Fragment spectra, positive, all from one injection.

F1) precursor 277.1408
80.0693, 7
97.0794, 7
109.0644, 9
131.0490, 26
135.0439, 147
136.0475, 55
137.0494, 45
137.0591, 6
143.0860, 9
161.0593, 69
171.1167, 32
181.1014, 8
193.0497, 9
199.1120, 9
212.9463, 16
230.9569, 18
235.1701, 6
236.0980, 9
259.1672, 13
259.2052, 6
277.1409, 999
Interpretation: C14H22NaO4+; most likely C14H22O4 as [M+Na]+. No structure assigned. This ion alone may not settle the call. Elutes at 5.7 min.
Assigned peaks: m/z 109.0644 C7H9O+; m/z 131.0490 C9H7O+; m/z 135.0439 C8H7O2+; m/z 137.0591 C8H9O2+; m/z 143.0860 C11H11+; m/z 171.1167 C13H15+; m/z 181.1014 C14H13+; m/z 199.1120 C14H15O+; m/z 277.1409 C14H22NaO4+ (precursor)

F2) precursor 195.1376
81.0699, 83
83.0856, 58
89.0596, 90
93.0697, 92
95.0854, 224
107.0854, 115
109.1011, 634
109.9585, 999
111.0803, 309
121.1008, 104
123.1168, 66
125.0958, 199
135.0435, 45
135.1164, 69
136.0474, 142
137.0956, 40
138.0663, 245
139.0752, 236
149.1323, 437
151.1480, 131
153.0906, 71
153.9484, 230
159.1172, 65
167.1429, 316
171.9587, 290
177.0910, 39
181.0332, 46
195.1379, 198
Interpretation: C12H19O2+; most likely C12H18O2 as [M+H]+. No structure assigned. Elutes at 5.7 min.
Assigned peaks: m/z 81.0699 C6H9+; m/z 83.0856 C6H11+; m/z 93.0697 C7H9+; m/z 95.0854 C7H11+; m/z 107.0854 C8H11+; m/z 109.1011 C8H13+; m/z 111.0803 C7H11O+; m/z 121.1008 C9H13+; m/z 123.1168 C9H15+; m/z 125.0958 C8H13O+; m/z 135.1164 C10H15+; m/z 139.0752 C8H11O2+; m/z 149.1323 C11H17+; m/z 151.1480 C11H19+; m/z 153.0906 C9H13O2+; m/z 159.1172 C12H15+; m/z 167.1429 C11H19O+; m/z 195.1379 C12H19O2+ (precursor)

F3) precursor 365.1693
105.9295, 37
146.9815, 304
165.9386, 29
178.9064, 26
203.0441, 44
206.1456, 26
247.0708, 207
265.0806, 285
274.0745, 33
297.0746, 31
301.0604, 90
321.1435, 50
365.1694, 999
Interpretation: [M+Na]+ of C14H31O7P, probably bis(2-butoxyethyl) 2-hydroxyethyl phosphate, CCCCOCCOP(=O)(OCCO)OCCOCCCC. Elutes at 5.7 min.
Candidates for C14H31O7P [M+Na]+, with the chance of each: bis(2-butoxyethyl) 2-hydroxyethyl phosphate, CCCCOCCOP(=O)(OCCO)OCCOCCCC: 71%; other: 29%
Assigned peaks: m/z 146.9815 C2H5NaO4P+; m/z 203.0441 C6H13NaO4P+; m/z 247.0708 C8H17NaO5P+; m/z 265.0806 C8H19NaO6P+; m/z 321.1435 C12H27NaO6P+; m/z 365.1694 C14H31NaO7P+ (precursor)

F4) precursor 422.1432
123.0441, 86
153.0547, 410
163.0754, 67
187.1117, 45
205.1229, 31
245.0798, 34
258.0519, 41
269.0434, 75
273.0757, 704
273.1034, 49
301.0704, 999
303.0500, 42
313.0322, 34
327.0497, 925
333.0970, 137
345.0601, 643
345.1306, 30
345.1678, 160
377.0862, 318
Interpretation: C20H24NO9+; most likely C20H20O9 as [M+NH4]+. No structure assigned. Elutes at 5.9 min.
Assigned peaks: m/z 123.0441 C7H7O2+; m/z 153.0547 C8H9O3+; m/z 163.0754 C10H11O2+; m/z 187.1117 C13H15O+; m/z 273.0757 C15H13O5+; m/z 301.0704 C16H13O6+; m/z 303.0500 C15H11O7+; m/z 327.0497 C17H11O7+; m/z 333.0970 C17H17O7+; m/z 345.0601 C17H13O8+; m/z 377.0862 C18H17O9+

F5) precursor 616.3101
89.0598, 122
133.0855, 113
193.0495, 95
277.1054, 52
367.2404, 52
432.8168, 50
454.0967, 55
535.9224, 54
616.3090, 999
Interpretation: [M+K]+ of C29H47N5O7; probably destruxin A, C=CCC1OC(=O)CCNC(=O)C(C)N(C)C(=O)C(C(C)C)N(C)C(=O)C(C(C)CC)NC(=O)C2CCCN2C1=O or a near isomer. This ion alone may not settle the call. Elutes at 5.9 min.
Assigned peaks: m/z 193.0495 C10H9O4+; m/z 367.2404 C23H36KO+; m/z 616.3090 C29H47KN5O7+ (precursor)

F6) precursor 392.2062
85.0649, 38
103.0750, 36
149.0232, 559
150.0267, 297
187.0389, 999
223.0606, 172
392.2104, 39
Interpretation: Formula candidates: C21H30NO6+ 0.82. If C21H30NO6+: main product ions: 223.0606 C11H11O5+, 187.0389 C11H7O3+, 149.0232 C8H5O3+. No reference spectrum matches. Elutes at 6.1 min.

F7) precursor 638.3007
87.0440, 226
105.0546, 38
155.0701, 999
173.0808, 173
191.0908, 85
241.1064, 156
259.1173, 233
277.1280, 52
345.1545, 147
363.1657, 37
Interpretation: [M+NH4]+ of C28H44O15, probably CC(O)CC(=O)OC(C)CC(=O)OC(C)CC(=O)OC(C)CC(=O)OC(C)CC(=O)OC(C)CC(=O)OC(C)CC(=O)O. Elutes at 6.2 min.
Candidates for C28H44O15 [M+NH4]+, with the chance of each: CC(O)CC(=O)OC(C)CC(=O)OC(C)CC(=O)OC(C)CC(=O)OC(C)CC(=O)OC(C)CC(=O)OC(C)CC(=O)O: 75%; other: 25%
Assigned peaks: m/z 87.0440 C4H7O2+; m/z 155.0701 C8H11O3+; m/z 173.0808 C8H13O4+; m/z 191.0908 C8H15O5+; m/z 241.1064 C12H17O5+; m/z 259.1173 C12H19O6+; m/z 277.1280 C12H21O7+; m/z 345.1545 C16H25O8+

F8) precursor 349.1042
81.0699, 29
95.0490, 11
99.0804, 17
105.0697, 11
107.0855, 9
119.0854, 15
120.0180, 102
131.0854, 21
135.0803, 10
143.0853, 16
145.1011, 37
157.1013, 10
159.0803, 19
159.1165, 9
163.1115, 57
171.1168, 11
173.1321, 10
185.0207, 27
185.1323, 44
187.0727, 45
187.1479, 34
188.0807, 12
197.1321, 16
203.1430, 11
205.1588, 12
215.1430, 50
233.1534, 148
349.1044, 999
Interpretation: Ion formula C19H18NaO5+; adduct and structure open. This ion alone may not settle the call. Elutes at 6.2 min.
Assigned peaks: m/z 81.0699 C6H9+; m/z 95.0490 C6H7O+; m/z 99.0804 C6H11O+; m/z 105.0697 C8H9+; m/z 107.0855 C8H11+; m/z 119.0854 C9H11+; m/z 131.0854 C10H11+; m/z 135.0803 C9H11O+; m/z 143.0853 C11H11+; m/z 145.1011 C11H13+; m/z 157.1013 C12H13+; m/z 159.0803 C11H11O+; m/z 159.1165 C12H15+; m/z 163.1115 C11H15O+; m/z 171.1168 C13H15+; m/z 185.0207 C9H6NaO3+; m/z 187.0727 C10H12NaO2+; m/z 197.1321 C15H17+; m/z 349.1044 C19H18NaO5+ (precursor)

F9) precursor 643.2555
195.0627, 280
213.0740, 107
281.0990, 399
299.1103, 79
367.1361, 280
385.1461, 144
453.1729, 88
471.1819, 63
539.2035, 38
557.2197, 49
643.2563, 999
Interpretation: [M+Na]+ of C28H44O15, probably CC(O)CC(=O)OC(C)CC(=O)OC(C)CC(=O)OC(C)CC(=O)OC(C)CC(=O)OC(C)CC(=O)OC(C)CC(=O)O. Elutes at 6.3 min.
Candidates for C28H44O15 [M+Na]+, with the chance of each: CC(O)CC(=O)OC(C)CC(=O)OC(C)CC(=O)OC(C)CC(=O)OC(C)CC(=O)OC(C)CC(=O)OC(C)CC(=O)O: 80%; other: 20%
Assigned peaks: m/z 195.0627 C8H12NaO4+; m/z 213.0740 C8H14NaO5+; m/z 281.0990 C12H18NaO6+; m/z 299.1103 C12H20NaO7+; m/z 367.1361 C16H24NaO8+; m/z 385.1461 C16H26NaO9+; m/z 453.1729 C20H30NaO10+; m/z 471.1819 C20H32NaO11+; m/z 557.2197 C24H38NaO13+; m/z 643.2563 C28H44NaO15+ (precursor)

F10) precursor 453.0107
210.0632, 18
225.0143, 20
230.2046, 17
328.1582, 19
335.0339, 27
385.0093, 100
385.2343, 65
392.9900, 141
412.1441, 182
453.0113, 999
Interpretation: C18H16Cl2NaO8+; most likely C18H16Cl2O8 as [M+Na]+. No structure assigned. Elutes at 6.5 min.

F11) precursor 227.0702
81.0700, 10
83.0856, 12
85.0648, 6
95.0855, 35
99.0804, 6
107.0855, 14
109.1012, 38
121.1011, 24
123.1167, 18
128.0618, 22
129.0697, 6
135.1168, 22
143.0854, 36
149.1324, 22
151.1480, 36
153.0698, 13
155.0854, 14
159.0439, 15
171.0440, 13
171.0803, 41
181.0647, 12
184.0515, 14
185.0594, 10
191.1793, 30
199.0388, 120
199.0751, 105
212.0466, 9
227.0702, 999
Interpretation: C14H11O3+; most likely C14H10O3 as [M+H]+. No structure assigned. Elutes at 6.7 min.
Assigned peaks: m/z 128.0618 C10H8+•; m/z 129.0697 C10H9+; m/z 143.0854 C11H11+; m/z 153.0698 C12H9+; m/z 155.0854 C12H11+; m/z 159.0439 C10H7O2+; m/z 171.0440 C11H7O2+; m/z 171.0803 C12H11O+; m/z 181.0647 C13H9O+; m/z 184.0515 C12H8O2+•; m/z 185.0594 C12H9O2+; m/z 199.0388 C12H7O3+; m/z 199.0751 C13H11O2+; m/z 227.0702 C14H11O3+ (precursor)

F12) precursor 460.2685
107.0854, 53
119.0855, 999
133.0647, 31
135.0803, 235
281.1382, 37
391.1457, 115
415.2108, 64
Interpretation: Formula candidates: C26H38NO6+ 0.67. If C26H38NO6+: fragment formulas: 415.2108 C24H31O6+, 135.0803 C9H11O+, 119.0855 C9H11+, 107.0854 C8H11+. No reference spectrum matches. Elutes at 6.9 min.

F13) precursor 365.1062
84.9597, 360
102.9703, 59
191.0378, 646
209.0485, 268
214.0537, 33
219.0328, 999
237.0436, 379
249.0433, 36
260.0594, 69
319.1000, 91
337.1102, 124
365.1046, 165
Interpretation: Neutral losses: CO to 337.1102. Formula candidates: C18H19ClFN2O3+ 0.81. The first would be C18H18ClFN2O3 as [M+H]+. If C18H19ClFN2O3+: peaks explained: 337.1102 C17H19ClFN2O2+, 319.1000 C17H17ClFN2O+, 237.0436 C8H11ClFN2O3+, 219.0328 C8H9ClFN2O2+, 209.0485 C7H11ClFN2O2+. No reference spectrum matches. Elutes at 7.0 min.

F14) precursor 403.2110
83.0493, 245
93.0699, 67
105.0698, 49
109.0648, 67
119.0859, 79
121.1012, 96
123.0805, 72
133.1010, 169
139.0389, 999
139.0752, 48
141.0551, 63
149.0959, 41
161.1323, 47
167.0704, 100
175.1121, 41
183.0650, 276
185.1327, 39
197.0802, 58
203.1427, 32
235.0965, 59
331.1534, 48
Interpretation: C23H31O6+; most likely C23H30O6 as [M+H]+. No structure assigned. Elutes at 7.1 min.
Candidates, with the chance of each: COc1cc(=O)oc(C2(C)OC2C(C)=CC(C)=CC2(C)OC(C)C3(C)OC23)c1C as [M+H]+: 18%; COc1cc(=O)oc(C(C)=CC(C)(O)C(O)C(C)=CC2(C)OC(C)C3(C)OC23)c1C as [M+H-H2O]+: 5%; COc1cc(=O)oc(C(C)(O)C(O)C(C)=CC(C)=CC2(C)OC(C)C3(C)OC23)c1C as [M+H-H2O]+: 5%; other: 72%
Assigned peaks: m/z 83.0493 C5H7O+; m/z 93.0699 C7H9+; m/z 105.0698 C8H9+; m/z 109.0648 C7H9O+; m/z 119.0859 C9H11+; m/z 121.1012 C9H13+; m/z 123.0805 C8H11O+; m/z 133.1010 C10H13+; m/z 139.0389 C7H7O3+; m/z 139.0752 C8H11O2+; m/z 141.0551 C7H9O3+; m/z 149.0959 C10H13O+; m/z 161.1323 C12H17+; m/z 167.0704 C9H11O3+; m/z 175.1121 C12H15O+; m/z 183.0650 C9H11O4+; m/z 197.0802 C10H13O4+; m/z 235.0965 C13H15O4+; m/z 331.1534 C19H23O5+

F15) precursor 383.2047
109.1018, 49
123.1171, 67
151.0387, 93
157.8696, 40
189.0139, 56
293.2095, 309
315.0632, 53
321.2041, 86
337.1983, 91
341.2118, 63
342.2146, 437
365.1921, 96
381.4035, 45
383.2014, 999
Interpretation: Neutral losses: CH2O2 to 337.1983. Small ions: 123.1171 C9H15+. No confident formula. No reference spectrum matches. Elutes at 7.2 min.

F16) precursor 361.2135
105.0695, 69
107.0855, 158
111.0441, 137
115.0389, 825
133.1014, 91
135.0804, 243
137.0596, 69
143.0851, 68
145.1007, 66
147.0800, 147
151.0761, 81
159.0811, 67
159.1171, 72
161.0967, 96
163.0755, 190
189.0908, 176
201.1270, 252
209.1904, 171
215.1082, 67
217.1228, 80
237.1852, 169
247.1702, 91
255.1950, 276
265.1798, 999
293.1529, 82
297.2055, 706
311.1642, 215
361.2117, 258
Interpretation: Small ions: 159.1171 C12H15+, 145.1007 C11H13+, 143.0851 C11H11+, 135.0804 C9H11O+, 133.1014 C10H13+, 115.0389 C5H7O3+, 111.0441 C6H7O2+, 107.0855 C8H11+, 105.0695 C8H9+. No confident formula. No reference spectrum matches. Elutes at 7.2 min.

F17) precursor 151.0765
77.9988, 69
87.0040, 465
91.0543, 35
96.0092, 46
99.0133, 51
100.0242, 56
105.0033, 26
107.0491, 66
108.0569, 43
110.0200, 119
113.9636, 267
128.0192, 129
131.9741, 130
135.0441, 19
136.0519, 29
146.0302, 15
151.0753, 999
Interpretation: Small ions: 107.0491 C7H7O+, 91.0543 C7H7+. No confident formula. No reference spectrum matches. Elutes at 7.3 min.

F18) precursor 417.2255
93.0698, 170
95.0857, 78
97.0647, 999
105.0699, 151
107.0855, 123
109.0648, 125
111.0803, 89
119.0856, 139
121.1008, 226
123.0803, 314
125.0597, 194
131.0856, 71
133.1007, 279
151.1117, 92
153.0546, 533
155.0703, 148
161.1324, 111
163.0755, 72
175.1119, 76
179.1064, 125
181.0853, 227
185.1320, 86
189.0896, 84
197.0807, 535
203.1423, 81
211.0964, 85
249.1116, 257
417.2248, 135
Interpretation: C24H33O6+; most likely C24H32O6 as [M+H]+. No structure assigned. Elutes at 7.5 min.
Candidates, with the chance of each: Verrucosidin, COc1c(C)c(C2(C)OC2C(C)=CC(C)=CC2(C)OC(C)C3(C)OC23)oc(=O)c1C as [M+H]+: 15%; Penicyrone B, COc1c(C)c(C(C)(O)C=C(C)C(O)C(C)=CC2(C)OC(C)C3(C)OC23)oc(=O)c1C as [M+H-H2O]+: 12%; COc1c(C)c(C(C)=CC2(C)OC2C(C)=CC2(C)OC(C)C3(C)OC23)oc(=O)c1C as [M+H]+ (in silico): 4%; Verrucosidinol, COc1c(C)c(C(C)(O)C(O)C(C)=CC(C)=CC2(C)OC(C)C3(C)OC23)oc(=O)c1C as [M+H-H2O]+: 3%; other: 66%
Assigned peaks: m/z 93.0698 C7H9+; m/z 95.0857 C7H11+; m/z 97.0647 C6H9O+; m/z 105.0699 C8H9+; m/z 107.0855 C8H11+; m/z 109.0648 C7H9O+; m/z 111.0803 C7H11O+; m/z 119.0856 C9H11+; m/z 121.1008 C9H13+; m/z 123.0803 C8H11O+; m/z 125.0597 C7H9O2+; m/z 131.0856 C10H11+; m/z 133.1007 C10H13+; m/z 151.1117 C10H15O+; m/z 153.0546 C8H9O3+; m/z 155.0703 C8H11O3+; m/z 161.1324 C12H17+; m/z 163.0755 C10H11O2+; m/z 175.1119 C12H15O+; m/z 179.1064 C11H15O2+; m/z 181.0853 C10H13O3+; m/z 185.1320 C14H17+; m/z 197.0807 C10H13O4+; m/z 203.1423 C14H19O+; m/z 211.0964 C11H15O4+; m/z 249.1116 C14H17O4+; m/z 417.2248 C24H33O6+ (precursor)

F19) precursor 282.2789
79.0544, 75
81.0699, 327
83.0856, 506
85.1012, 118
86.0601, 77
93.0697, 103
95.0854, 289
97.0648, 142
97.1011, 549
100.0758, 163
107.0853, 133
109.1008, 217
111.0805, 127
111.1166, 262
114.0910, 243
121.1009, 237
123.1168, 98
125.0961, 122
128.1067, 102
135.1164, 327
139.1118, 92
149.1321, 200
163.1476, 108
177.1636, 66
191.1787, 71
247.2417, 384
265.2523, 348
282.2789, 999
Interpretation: A weak lead: FA 18:1 amide, C18H35NO, [M+H]+. Elutes at 8.0 min.
Assigned peaks: m/z 79.0544 C6H7+; m/z 81.0699 C6H9+; m/z 83.0856 C6H11+; m/z 85.1012 C6H13+; m/z 86.0601 C4H8NO+; m/z 93.0697 C7H9+; m/z 95.0854 C7H11+; m/z 97.0648 C6H9O+; m/z 97.1011 C7H13+; m/z 100.0758 C5H10NO+; m/z 107.0853 C8H11+; m/z 109.1008 C8H13+; m/z 111.0805 C7H11O+; m/z 111.1166 C8H15+; m/z 114.0910 C6H12NO+; m/z 121.1009 C9H13+; m/z 123.1168 C9H15+; m/z 125.0961 C8H13O+; m/z 128.1067 C7H14NO+; m/z 135.1164 C10H15+; m/z 139.1118 C9H15O+; m/z 149.1321 C11H17+; m/z 247.2417 C18H31+; m/z 265.2523 C18H33O+; m/z 282.2789 C18H36NO+ (precursor)

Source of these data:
Instrument: Q Exactive
Material: NIH natural product standard mixture
Treatment: post-column water (control)
Project: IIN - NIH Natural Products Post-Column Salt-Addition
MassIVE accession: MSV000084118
